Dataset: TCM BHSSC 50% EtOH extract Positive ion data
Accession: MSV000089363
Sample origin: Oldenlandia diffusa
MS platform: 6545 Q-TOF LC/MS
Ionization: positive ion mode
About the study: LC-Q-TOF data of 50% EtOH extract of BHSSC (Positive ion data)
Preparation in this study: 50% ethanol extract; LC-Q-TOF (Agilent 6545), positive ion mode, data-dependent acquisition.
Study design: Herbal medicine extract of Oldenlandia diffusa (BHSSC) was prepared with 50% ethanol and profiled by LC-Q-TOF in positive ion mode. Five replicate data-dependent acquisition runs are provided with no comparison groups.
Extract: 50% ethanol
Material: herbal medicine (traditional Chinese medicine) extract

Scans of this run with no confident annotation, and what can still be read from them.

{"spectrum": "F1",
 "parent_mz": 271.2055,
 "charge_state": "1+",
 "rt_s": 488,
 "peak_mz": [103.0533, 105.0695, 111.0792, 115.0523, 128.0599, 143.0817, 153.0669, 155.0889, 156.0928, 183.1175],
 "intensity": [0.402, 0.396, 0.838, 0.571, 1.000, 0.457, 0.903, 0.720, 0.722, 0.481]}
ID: Ion formula C19H27O+; adduct and structure open. Much of the strong signal is not assigned to this ion.

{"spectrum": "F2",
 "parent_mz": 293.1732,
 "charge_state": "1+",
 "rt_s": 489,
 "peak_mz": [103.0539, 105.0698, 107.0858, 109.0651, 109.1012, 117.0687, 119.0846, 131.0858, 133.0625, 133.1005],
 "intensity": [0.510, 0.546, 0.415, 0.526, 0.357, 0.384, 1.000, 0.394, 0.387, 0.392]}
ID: Ion formula probably C17H25O4+.
Assigned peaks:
103.0539: C8H7+
105.0698: C8H9+
107.0858: C8H11+
109.0651: C7H9O+
109.1012: C8H13+
117.0687: C9H9+
119.0846: C9H11+
131.0858: C10H11+

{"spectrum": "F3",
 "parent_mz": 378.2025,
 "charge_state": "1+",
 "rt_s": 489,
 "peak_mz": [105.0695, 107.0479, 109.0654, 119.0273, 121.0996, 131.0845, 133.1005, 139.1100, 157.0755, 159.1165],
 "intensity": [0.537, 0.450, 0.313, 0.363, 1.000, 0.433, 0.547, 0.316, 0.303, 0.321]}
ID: By mass alone: 159.1165 C12H15+, 109.0654 C7H9O+, 105.0695 C8H9+.

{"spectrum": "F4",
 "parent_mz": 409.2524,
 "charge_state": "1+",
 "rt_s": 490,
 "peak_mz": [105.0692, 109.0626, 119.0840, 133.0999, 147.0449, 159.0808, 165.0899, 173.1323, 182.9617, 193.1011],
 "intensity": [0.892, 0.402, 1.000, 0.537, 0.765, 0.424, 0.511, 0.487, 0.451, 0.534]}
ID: By mass alone: 173.1323 C13H17+.

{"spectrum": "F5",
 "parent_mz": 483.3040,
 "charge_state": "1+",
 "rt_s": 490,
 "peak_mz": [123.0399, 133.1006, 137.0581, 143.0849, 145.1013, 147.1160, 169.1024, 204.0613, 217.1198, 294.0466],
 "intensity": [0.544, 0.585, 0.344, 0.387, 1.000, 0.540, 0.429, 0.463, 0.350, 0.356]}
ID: By mass alone: 145.1013 C11H13+, 143.0849 C11H11+.

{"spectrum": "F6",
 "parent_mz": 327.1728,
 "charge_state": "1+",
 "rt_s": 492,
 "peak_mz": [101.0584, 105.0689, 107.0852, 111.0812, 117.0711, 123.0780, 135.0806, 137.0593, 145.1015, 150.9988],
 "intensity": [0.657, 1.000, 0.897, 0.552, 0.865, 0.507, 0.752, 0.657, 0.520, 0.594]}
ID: By mass alone: 145.1015 C11H13+, 111.0812 C7H11O+, 107.0852 C8H11+.

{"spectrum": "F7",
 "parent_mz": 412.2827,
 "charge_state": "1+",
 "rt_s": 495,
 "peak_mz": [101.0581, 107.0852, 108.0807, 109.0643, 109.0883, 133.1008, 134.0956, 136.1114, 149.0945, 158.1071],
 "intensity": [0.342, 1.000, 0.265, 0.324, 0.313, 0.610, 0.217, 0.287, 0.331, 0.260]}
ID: By mass alone: 136.1114 C9H14N+, 108.0807 C7H10N+, 107.0852 C8H11+.

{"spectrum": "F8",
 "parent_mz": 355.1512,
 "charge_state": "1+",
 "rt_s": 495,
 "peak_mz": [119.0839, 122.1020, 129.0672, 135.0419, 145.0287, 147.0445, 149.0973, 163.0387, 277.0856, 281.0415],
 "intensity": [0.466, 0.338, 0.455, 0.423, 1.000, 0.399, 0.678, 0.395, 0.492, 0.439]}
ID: Likely formula C19H24O5 ([M+Na]+, ion C19H24NaO5+). Class: Prenol lipids. This ion alone may not settle the call.
Assigned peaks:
135.0419: C6H8NaO2+
145.0287: C9H5O2+
147.0445: C9H7O2+
163.0387: C9H7O3+

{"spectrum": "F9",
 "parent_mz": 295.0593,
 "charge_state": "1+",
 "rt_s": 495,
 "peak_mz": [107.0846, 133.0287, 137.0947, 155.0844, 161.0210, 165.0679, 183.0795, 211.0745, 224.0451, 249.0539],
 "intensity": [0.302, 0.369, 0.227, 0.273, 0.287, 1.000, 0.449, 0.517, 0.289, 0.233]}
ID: Ion formula probably C17H11O5+.

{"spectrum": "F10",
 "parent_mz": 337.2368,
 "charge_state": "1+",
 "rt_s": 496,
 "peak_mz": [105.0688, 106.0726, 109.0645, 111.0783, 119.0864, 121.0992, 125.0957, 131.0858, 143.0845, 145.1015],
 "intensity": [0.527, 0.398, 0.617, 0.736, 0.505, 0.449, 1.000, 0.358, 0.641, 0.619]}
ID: Likely formula C20H32O4 ([M+H]+, ion C20H33O4+).

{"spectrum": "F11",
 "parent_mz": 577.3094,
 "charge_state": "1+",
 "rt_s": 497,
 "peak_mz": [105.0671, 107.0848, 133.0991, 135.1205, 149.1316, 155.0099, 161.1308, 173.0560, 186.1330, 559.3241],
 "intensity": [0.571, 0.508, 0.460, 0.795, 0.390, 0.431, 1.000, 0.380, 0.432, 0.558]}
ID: Not annotated.

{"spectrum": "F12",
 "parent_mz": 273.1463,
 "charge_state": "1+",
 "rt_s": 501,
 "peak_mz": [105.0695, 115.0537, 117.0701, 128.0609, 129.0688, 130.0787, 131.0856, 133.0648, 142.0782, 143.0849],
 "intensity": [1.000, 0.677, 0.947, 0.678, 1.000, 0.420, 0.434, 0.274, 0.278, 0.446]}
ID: Likely formula C15H22O3 ([M+Na]+, ion C15H22NaO3+). This ion alone may not settle the call.
Assigned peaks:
105.0695: C8H9+
115.0537: C9H7+
117.0701: C9H9+
129.0688: C10H9+
131.0856: C10H11+
133.0648: C9H9O+
143.0849: C11H11+

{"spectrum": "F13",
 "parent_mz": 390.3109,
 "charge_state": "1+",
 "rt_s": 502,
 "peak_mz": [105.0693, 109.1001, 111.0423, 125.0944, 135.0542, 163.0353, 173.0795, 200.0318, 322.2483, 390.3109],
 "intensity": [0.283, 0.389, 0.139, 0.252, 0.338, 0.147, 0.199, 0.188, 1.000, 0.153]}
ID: Precursor loses C5H8 to 322.2483. Ranked ion formulas (unconfirmed): C23H40N3O2+ (55% of fragment height).

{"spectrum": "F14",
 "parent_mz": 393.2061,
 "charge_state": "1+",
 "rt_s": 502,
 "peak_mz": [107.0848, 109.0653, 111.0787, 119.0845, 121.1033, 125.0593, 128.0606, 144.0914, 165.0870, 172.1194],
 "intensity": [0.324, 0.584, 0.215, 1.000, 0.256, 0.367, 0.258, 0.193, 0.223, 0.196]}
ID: By mass alone: 109.0653 C7H9O+.

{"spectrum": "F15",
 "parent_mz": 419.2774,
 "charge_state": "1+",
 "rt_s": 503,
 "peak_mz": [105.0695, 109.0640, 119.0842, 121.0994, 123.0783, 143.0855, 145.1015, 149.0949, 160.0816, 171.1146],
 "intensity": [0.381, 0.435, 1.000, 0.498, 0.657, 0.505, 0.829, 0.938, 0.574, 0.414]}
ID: Ion formula probably C25H39O5+.
Assigned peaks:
105.0695: C8H9+
109.0640: C7H9O+
119.0842: C9H11+
143.0855: C11H11+
145.1015: C11H13+
149.0949: C10H13O+

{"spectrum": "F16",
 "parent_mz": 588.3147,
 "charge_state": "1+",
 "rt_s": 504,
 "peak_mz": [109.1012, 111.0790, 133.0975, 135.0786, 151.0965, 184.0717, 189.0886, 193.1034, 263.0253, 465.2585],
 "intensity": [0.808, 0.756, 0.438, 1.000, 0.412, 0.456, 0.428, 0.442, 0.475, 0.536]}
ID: By mass alone: 109.1012 C8H13+.

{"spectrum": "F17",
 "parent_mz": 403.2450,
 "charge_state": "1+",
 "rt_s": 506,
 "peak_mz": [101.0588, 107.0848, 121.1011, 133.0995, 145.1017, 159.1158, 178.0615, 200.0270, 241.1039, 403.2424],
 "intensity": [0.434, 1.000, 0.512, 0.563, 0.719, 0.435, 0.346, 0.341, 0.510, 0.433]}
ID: By mass alone: 145.1017 C11H13+.

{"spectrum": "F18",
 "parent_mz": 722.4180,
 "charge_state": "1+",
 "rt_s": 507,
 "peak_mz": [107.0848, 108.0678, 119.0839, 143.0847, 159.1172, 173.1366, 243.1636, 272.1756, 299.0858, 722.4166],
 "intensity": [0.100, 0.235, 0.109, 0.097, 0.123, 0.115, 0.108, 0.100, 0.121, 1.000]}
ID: By mass alone: 159.1172 C12H15+.

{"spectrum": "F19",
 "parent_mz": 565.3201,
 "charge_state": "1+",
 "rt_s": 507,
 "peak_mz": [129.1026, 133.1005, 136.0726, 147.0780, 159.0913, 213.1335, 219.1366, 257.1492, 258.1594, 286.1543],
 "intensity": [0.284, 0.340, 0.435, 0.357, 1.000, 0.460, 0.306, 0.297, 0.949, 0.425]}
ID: Unknown.

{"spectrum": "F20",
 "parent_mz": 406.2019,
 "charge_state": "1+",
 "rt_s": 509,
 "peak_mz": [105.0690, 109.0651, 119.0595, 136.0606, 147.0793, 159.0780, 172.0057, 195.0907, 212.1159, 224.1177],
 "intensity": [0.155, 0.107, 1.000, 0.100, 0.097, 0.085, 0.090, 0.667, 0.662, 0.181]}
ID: Ion formula probably C26H24N5+.
Assigned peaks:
105.0690: C8H9+
119.0595: C7H7N2+
136.0606: C5H6N5+
195.0907: C13H11N2+
212.1159: C13H14N3+
224.1177: C14H14N3+

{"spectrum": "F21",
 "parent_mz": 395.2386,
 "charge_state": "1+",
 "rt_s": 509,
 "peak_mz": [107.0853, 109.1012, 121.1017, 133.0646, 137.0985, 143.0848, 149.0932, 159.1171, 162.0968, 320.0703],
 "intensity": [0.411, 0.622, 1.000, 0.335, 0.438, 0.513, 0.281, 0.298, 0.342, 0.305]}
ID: By mass alone: 159.1171 C12H15+, 143.0848 C11H11+, 109.1012 C8H13+, 107.0853 C8H11+.

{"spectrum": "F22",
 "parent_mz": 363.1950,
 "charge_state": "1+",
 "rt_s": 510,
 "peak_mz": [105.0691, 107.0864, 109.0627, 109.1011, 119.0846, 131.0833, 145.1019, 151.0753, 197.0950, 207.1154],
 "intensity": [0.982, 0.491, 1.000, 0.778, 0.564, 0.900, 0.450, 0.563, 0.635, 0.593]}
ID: By mass alone: 109.1011 C8H13+, 107.0864 C8H11+.

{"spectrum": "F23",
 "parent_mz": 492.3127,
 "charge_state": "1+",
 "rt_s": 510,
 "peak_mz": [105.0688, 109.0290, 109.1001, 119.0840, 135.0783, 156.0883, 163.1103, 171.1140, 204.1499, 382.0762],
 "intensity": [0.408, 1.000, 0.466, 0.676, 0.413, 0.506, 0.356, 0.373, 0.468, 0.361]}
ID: By mass alone: 109.0290 C6H5O2+.

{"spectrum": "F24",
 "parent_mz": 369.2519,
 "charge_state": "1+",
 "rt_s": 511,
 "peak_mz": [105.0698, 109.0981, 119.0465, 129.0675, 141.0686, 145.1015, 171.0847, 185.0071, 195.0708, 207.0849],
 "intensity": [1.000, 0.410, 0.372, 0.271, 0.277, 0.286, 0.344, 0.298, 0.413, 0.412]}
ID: By mass alone: 145.1015 C11H13+, 105.0698 C8H9+.

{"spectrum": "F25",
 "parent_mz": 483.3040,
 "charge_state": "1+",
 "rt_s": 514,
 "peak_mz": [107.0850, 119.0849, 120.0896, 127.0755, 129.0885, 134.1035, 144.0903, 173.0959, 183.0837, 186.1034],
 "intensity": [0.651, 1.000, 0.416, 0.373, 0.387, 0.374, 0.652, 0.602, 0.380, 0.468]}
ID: By mass alone: 119.0849 C9H11+, 107.0850 C8H11+.

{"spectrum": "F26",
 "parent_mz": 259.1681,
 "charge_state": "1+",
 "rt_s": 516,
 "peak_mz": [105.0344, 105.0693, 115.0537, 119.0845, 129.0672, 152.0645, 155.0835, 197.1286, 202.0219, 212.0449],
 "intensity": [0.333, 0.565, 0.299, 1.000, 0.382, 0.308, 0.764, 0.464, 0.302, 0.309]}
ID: Ranked ion formulas (unconfirmed): C17H23O2+ (57% of fragment height). Assuming C17H23O2+: main product ions: 155.0835 C12H11+, 119.0845 C9H11+, 115.0537 C9H7+, 105.0693 C8H9+, 105.0344 C7H5O+.

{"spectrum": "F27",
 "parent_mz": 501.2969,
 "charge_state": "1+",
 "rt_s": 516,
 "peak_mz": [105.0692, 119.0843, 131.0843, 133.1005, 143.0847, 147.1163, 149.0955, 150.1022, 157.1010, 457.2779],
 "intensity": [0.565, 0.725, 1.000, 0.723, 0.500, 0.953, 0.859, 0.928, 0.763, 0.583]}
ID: By mass alone: 157.1010 C12H13+, 147.1163 C11H15+.

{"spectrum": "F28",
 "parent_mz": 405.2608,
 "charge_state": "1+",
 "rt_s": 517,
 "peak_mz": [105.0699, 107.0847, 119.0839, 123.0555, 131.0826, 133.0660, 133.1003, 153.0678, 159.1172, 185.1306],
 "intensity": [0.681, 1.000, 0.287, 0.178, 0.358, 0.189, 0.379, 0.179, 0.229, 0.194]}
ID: By mass alone: 159.1172 C12H15+, 105.0699 C8H9+.

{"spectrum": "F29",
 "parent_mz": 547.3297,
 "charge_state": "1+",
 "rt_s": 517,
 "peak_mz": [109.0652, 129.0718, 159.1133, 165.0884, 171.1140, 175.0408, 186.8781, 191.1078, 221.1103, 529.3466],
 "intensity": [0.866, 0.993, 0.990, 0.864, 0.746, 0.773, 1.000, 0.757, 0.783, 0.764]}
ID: Not annotated.

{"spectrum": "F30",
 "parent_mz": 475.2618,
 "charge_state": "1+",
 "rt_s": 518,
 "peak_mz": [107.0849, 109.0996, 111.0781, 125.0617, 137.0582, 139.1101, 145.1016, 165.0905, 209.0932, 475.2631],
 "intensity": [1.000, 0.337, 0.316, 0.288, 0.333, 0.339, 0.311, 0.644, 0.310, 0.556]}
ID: By mass alone: 145.1016 C11H13+.

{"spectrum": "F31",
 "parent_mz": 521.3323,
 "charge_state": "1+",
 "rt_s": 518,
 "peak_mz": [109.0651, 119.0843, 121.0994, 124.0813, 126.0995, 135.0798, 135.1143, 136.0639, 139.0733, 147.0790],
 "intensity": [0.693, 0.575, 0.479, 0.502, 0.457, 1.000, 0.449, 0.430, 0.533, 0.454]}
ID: Unknown.

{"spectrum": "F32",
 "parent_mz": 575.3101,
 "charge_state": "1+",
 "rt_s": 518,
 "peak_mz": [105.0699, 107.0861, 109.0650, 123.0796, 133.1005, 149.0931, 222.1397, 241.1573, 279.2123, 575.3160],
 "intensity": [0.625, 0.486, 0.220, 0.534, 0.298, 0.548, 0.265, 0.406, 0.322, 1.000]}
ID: By mass alone: 107.0861 C8H11+, 105.0699 C8H9+.

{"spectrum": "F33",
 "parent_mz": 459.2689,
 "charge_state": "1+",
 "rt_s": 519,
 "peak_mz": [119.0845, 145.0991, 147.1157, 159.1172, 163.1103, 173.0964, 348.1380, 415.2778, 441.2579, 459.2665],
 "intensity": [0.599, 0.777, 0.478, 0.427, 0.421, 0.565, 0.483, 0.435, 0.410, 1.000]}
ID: Precursor loses H2O to 441.2579, CO2 to 415.2778. By mass alone: 159.1172 C12H15+.

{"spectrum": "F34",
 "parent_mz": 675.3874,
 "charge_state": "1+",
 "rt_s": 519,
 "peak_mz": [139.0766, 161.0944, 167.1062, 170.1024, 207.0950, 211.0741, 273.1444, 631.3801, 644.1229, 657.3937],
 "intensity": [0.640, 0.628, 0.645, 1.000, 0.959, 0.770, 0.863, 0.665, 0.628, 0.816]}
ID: No annotation.
